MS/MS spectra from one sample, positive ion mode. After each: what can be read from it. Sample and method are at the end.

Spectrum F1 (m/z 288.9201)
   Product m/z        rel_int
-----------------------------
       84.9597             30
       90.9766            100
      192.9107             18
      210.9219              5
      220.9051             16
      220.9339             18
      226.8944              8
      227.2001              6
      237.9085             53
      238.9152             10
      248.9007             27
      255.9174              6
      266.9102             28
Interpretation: Reads as inorganic or metal-containing ion. (p = 0.80). Elutes at 0.2 min.

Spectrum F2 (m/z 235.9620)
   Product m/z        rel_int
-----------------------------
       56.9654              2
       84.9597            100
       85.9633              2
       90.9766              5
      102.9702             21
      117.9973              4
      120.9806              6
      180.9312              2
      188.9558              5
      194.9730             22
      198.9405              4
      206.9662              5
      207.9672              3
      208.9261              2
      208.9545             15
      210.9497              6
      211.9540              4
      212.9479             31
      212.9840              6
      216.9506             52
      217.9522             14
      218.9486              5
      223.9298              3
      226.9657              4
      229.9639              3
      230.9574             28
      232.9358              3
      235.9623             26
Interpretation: Reads as inorganic or metal-containing ion. (p = 0.80). Elutes at 0.2 min.

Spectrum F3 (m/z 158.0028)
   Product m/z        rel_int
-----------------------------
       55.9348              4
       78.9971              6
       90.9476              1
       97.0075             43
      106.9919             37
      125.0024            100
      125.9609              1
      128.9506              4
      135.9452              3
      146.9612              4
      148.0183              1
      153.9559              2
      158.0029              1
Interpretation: Reads as inorganic or metal-containing ion. A better scan would help confirm this. (p = 0.78). Elutes at 0.2 min.

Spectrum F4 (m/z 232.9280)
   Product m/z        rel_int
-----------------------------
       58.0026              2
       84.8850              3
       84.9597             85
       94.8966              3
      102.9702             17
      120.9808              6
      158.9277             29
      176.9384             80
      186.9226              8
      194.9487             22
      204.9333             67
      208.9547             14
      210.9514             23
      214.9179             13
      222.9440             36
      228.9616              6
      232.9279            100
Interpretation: Reads as inorganic or metal-containing ion. (p = 0.80). Elutes at 0.2 min.

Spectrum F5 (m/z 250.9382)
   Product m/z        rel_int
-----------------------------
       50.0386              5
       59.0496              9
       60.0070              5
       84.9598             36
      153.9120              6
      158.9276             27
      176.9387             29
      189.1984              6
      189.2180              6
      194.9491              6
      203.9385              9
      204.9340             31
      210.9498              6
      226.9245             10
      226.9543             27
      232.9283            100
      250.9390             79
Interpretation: Reads as inorganic or metal-containing ion. (p = 0.80). Elutes at 0.2 min.

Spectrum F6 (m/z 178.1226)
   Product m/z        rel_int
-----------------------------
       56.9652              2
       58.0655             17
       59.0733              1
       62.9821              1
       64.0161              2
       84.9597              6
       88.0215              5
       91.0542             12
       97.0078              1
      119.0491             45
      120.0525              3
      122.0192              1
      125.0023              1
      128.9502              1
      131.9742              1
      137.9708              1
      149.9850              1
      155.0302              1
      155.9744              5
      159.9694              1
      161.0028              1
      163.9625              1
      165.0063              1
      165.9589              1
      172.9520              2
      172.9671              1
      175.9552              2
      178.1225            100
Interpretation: Ion formula C11H16NO+; adduct and structure open. A better scan would help confirm this. (p = 0.98). Elutes at 0.3 min.
Peak formulas, by exact mass: 178.1225: precursor | 119.0491: C8H7O+ (loss of C3H9N) | 91.0542: C7H7+ (loss of C4H9NO) | 58.0655: C3H8N+ (loss of C8H8O)
Possible structures for C11H16NO [M]+ (probability): (2-formylphenyl)methyl-trimethylazanium, C[N+](C)(C)Cc1ccccc1C=O: 30% | (3-formylphenyl)methyl-trimethylazanium, C[N+](C)(C)Cc1cccc(C=O)c1: 25% | trimethyl(phenacyl)azanium, C[N+](C)(C)CC(=O)c1ccccc1: 9% | (4-formylphenyl)methyl-trimethylazanium, C[N+](C)(C)Cc1ccc(C=O)cc1: 7% | other: 29%

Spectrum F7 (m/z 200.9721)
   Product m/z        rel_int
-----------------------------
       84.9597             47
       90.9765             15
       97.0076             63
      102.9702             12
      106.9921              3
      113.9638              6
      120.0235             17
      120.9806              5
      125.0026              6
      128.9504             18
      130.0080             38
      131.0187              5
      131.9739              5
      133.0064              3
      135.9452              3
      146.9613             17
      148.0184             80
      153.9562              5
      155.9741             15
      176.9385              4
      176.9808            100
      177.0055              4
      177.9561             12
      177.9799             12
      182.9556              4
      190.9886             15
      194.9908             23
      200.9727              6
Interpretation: Reads as inorganic or metal-containing ion. (p = 0.80). Elutes at 0.2 min.

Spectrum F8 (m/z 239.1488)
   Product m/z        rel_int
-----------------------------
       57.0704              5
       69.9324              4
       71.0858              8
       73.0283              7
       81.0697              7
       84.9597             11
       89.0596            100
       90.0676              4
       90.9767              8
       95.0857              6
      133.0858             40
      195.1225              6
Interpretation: Likely pentaethylene glycol, OCCOCCOCCOCCOCCO (C10H22O6, [M+H]+). Likely class: Organooxygen compounds. (p = 0.75). Elutes at 0.2 min.
Peak formulas, by exact mass: 195.1225: C8H19O5+ (loss of C2H4O) | 133.0858: C6H13O3+ (loss of C4H10O3) | 95.0857: C7H11+ (loss of C3H12O6) | 89.0596: C4H9O2+ (loss of C6H14O4) | 81.0697: C6H9+ (loss of C4H14O6) | 73.0283: C3H5O2+ (loss of C7H18O4) | 71.0858: C5H11+ (loss of C5H12O6) | 57.0704: C4H9+ (loss of C6H14O6)
Possible structures for C10H22O6 [M+H]+ (probability): pentaethylene glycol, OCCOCCOCCOCCOCCO: 75% | other: 25%

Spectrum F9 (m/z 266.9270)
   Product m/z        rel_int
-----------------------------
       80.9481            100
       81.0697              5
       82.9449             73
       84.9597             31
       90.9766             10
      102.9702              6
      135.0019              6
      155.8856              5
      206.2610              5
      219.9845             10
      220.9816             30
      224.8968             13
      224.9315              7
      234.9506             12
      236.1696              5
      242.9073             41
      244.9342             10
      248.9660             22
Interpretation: Reads as inorganic or metal-containing ion. (p = 0.80). Elutes at 0.3 min.

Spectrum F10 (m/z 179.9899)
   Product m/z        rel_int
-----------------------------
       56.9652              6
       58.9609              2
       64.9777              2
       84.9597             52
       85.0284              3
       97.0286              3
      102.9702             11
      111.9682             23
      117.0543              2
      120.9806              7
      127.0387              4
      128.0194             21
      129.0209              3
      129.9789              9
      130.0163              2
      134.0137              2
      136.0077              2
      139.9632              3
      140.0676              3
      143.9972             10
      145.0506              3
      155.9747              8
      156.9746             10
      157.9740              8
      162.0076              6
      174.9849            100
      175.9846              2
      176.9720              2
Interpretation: Reads as inorganic or metal-containing ion. (p = 0.80). Elutes at 0.2 min.

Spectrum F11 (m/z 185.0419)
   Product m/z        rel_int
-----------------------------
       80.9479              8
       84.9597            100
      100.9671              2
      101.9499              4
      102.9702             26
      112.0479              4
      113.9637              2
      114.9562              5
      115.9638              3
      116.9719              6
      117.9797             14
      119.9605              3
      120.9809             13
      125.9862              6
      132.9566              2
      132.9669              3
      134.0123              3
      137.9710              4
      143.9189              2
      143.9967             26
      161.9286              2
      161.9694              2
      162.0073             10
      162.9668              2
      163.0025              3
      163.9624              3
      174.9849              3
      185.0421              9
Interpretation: Ion formula C6H10NaO5+; adduct and structure open. This ion alone may not settle the call. Much of the strong signal is not assigned to this ion. Elutes at 0.3 min.

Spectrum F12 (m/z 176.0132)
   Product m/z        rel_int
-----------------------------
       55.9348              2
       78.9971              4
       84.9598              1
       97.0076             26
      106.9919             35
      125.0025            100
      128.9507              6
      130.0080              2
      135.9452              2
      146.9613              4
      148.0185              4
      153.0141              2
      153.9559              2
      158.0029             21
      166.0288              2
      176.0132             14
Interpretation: Reads as inorganic or metal-containing ion. A better scan would help confirm this. (p = 0.78). Elutes at 0.2 min.

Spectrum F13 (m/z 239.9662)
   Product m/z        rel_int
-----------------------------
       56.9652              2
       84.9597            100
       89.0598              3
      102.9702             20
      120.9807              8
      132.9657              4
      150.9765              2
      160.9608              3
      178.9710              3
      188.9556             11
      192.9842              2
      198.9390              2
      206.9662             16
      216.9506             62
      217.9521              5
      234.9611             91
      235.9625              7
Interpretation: Reads as inorganic or metal-containing ion. (p = 0.80). Elutes at 0.2 min.

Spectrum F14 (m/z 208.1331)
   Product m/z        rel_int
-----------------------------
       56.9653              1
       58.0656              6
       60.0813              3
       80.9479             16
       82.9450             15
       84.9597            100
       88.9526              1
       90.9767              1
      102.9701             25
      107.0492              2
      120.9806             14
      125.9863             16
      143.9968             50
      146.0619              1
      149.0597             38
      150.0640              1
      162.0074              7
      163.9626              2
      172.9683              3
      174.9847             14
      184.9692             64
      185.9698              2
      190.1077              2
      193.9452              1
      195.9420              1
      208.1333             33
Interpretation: Tentative composition C12H18NO2+. Much of the strong signal is not assigned to this ion. Elutes at 0.3 min.

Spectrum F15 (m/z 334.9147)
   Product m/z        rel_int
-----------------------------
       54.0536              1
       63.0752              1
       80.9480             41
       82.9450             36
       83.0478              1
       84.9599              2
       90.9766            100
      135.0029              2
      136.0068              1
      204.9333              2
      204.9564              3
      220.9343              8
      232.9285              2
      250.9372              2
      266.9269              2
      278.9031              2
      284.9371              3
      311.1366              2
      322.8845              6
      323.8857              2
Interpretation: Reads as inorganic or metal-containing ion. (p = 0.80). Elutes at 0.3 min.

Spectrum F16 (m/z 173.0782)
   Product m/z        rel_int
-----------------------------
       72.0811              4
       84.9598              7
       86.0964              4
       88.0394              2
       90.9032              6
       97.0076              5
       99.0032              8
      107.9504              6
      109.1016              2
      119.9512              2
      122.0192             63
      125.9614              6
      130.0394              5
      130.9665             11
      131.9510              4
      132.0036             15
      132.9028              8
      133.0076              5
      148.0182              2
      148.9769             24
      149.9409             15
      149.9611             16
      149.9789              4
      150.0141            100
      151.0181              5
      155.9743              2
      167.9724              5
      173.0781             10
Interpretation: Ion formula C6H14NaO4+; adduct and structure open. This ion alone may not settle the call. Much of the strong signal is not assigned to this ion. Elutes at 0.2 min.

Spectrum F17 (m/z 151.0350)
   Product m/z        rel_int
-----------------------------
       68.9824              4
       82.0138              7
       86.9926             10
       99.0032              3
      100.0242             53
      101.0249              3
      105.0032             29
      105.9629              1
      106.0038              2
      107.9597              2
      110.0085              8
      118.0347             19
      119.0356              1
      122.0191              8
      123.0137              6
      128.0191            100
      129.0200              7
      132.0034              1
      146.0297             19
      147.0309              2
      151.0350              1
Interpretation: Probably not a sample metabolite as such: magnesium adduct ion, MgC5H7N2O2+. (p = 0.79). Elutes at 0.2 min.

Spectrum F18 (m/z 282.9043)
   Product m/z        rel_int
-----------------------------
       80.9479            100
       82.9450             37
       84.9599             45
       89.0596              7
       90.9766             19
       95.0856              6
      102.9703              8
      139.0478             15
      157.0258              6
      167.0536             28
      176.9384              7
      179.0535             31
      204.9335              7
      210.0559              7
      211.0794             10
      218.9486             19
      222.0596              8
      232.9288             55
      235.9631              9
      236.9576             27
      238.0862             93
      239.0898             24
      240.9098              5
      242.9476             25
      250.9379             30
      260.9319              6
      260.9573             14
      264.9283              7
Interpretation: Reads as inorganic or metal-containing ion. (p = 0.80). Elutes at 0.3 min.

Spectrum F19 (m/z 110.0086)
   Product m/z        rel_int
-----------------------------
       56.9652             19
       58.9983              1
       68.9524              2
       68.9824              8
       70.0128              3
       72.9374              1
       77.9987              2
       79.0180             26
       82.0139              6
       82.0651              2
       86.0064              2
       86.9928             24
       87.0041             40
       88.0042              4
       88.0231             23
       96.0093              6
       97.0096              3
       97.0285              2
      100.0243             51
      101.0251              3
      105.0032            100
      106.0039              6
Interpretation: Probably not a sample metabolite as such: magnesium adduct ion, MgC3H4NO2+. (p = 0.88). Elutes at 0.2 min.
